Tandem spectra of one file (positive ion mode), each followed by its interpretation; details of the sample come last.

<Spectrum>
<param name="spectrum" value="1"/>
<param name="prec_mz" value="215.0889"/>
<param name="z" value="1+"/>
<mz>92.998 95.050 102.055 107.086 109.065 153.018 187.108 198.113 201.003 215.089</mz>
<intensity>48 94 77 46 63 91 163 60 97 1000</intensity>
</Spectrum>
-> Formula: undetermined. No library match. Elutes at 1.8 min.

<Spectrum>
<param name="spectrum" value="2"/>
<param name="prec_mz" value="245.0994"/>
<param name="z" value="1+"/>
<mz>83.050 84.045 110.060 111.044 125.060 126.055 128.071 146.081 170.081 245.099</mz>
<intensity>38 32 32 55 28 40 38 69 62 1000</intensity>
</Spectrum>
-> Ion formula probably C9H18NaO6+. Elutes at 1.8 min.

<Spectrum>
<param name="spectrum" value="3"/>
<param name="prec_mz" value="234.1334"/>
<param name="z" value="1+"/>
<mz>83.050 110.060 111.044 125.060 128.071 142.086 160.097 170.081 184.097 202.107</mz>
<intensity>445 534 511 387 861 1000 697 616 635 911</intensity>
<annotation>"C5H7O+" "C6H8NO+" "C6H7O2+" "C7H9O2+" "C6H10NO2+" "C7H12NO2+" "C7H14NO3+" "C8H12NO3+" "C9H14NO3+" "C9H16NO4+"</annotation>
</Spectrum>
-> [M+H]+ of C10H19NO5; a weak lead is N-(4-hydroxy-2,5-dimethoxy-6-methyloxan-3-yl)acetamide, COC1OC(C)C(OC)C(O)C1NC(C)=O or something close to it. Class: Organooxygen compounds. Confidence 0.50. Elutes at 1.8 min.

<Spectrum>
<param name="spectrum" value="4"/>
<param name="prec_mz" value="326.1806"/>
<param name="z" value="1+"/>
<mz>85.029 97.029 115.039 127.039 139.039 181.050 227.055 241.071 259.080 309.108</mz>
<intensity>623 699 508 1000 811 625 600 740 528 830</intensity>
<annotation>"C4H5O2+" "C5H5O2+" "C5H7O3+" "C6H7O3+" "C7H7O3+" "" "" "" "" ""</annotation>
</Spectrum>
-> Ion formula probably C13H28NO8+. This spectrum alone may not be enough to confirm it. Confidence 0.76. Elutes at 1.8 min.

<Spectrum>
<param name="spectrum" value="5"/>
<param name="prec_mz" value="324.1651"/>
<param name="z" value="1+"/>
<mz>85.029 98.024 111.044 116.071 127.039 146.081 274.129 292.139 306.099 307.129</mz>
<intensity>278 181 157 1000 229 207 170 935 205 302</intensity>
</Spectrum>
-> Small ions: 146.081 C6H12NO3+, 116.071 C5H10NO2+, 111.044 C6H7O2+, 98.024 C4H4NO2+, 85.029 C4H5O2+. Formula: undetermined. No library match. Elutes at 1.8 min.

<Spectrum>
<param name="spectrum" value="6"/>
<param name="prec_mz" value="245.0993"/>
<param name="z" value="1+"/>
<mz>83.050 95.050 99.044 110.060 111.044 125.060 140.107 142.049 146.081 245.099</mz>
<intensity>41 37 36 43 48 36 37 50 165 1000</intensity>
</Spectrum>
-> Small ions: 110.060 C6H8NO+, 95.050 C6H7O+, 83.050 C5H7O+. Formula: undetermined. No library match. Elutes at 1.9 min.

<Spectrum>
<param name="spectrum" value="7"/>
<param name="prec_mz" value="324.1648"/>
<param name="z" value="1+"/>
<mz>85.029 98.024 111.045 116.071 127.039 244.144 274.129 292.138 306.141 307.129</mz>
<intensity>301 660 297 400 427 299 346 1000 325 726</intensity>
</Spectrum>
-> Small ions: 127.039 C6H7O3+, 116.071 C5H10NO2+, 111.045 C6H7O2+, 98.024 C4H4NO2+, 85.029 C4H5O2+. Formula: undetermined. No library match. Elutes at 1.9 min.

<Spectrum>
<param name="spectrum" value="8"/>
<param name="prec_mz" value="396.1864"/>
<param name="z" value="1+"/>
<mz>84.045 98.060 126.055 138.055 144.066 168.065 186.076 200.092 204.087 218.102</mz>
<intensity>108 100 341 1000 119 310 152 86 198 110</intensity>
<annotation>"C4H6NO+" "C5H8NO+" "C6H8NO2+" "C7H8NO2+" "C6H10NO3+" "C8H10NO3+" "C8H12NO4+" "C9H14NO4+" "C8H14NO5+" "C9H16NO5+"</annotation>
</Spectrum>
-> [M+H]+ of C16H29NO10; a weak lead is COC1OC(C)C(OC2OC(CO)C(O)C(OC)C2NC(C)=O)C(O)C1O or something close to it. Class: Organooxygen compounds. Confidence 0.51. Elutes at 1.9 min.

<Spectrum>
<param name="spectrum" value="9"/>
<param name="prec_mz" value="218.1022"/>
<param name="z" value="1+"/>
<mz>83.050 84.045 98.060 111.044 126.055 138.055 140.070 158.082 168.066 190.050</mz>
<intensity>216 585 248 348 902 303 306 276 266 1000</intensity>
<annotation>"C5H7O+" "C4H6NO+" "C5H8NO+" "C6H7O2+" "C6H8NO2+" "C7H8NO2+" "C7H10NO2+" "C7H12NO3+" "C8H10NO3+" ""</annotation>
</Spectrum>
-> The ion is C9H16NO5+. Confidence 1.00. Elutes at 1.9 min.

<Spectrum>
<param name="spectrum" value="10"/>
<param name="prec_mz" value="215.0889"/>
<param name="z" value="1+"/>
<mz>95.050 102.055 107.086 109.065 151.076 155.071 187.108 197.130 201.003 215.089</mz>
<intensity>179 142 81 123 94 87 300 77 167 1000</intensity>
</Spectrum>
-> Ion formula probably C8H16NaO5+. Elutes at 2.0 min.

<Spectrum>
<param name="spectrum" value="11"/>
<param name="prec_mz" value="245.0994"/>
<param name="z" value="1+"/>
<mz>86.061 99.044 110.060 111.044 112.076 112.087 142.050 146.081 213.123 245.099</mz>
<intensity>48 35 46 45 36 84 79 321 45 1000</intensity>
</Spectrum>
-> The ion is C9H18NaO6+. Another ion of the same compound would help confirm this. Elutes at 2.0 min.

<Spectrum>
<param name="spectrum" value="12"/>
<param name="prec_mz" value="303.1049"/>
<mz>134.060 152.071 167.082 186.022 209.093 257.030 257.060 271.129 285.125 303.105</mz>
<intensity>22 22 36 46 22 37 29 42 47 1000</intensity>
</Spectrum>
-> Ion formula probably C11H20NaO8+. Another ion of the same compound would help confirm this. Elutes at 2.0 min.

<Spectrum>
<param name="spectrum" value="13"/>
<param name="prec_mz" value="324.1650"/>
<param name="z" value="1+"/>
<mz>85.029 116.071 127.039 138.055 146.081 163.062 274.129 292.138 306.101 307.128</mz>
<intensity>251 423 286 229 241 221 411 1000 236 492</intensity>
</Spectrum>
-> Small ions: 146.081 C6H12NO3+, 127.039 C6H7O3+, 116.071 C5H10NO2+, 85.029 C4H5O2+. Formula: undetermined. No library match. Elutes at 2.0 min.

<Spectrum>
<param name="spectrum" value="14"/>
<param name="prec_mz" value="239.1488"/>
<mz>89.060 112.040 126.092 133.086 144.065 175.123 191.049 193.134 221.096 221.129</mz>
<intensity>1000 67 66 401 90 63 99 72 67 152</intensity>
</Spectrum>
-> Small ions: 133.086 C6H13O3+, 126.092 C7H12NO+, 112.040 C5H6NO2+, 89.060 C4H9O2+. Ranked ion formulas (unconfirmed): C10H23O6+ (score 0.46, explains 35%). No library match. Elutes at 2.0 min.

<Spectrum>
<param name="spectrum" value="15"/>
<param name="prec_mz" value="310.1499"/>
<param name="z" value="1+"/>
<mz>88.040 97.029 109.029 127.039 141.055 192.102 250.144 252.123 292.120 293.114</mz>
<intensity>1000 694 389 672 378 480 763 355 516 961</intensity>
<annotation>"" "C5H5O2+" "C6H5O2+" "C6H7O3+" "C7H9O3+" "C11H14NO2+" "" "" "" ""</annotation>
</Spectrum>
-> Ion formula probably C12H24NO8+. This scan alone may not settle the call. Confidence 0.90. Elutes at 2.0 min.

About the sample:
Source given for the study: environmental samples
Mass spectrometer: Q Exactive
Material: seawater dissolved organic matter
Setting: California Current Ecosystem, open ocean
Extract: solid-phase extraction, PPL cartridge
Study: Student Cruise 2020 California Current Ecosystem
